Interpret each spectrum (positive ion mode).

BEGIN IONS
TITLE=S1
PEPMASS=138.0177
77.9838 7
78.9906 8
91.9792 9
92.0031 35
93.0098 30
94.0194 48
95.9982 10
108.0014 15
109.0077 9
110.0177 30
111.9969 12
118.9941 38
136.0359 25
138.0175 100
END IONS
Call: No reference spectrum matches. Formula: undetermined. RT = 21 s

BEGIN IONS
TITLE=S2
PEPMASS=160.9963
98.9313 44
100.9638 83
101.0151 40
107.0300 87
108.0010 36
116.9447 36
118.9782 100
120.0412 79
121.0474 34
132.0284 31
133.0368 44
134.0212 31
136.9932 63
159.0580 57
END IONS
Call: Likely inorganic or metal-containing ion. A better scan would help confirm this. (p = 0.76). RT = 24 s

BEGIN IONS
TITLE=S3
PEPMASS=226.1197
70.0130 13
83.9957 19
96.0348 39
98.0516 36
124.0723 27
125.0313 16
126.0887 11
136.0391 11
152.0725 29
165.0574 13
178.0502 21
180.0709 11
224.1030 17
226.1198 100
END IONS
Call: Ion formula probably C10H16N3O3+. RT = 31 s

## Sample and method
Acquired on: impact HD
Study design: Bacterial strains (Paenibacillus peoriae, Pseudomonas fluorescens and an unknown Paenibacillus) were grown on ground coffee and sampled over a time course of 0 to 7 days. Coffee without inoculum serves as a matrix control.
Time: day 1
Material: ground coffee culture extract
Run type: medium control
Extract: 50% methanol in water
Study: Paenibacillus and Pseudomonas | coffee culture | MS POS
Tags: Coffee, Microbial culture
MassIVE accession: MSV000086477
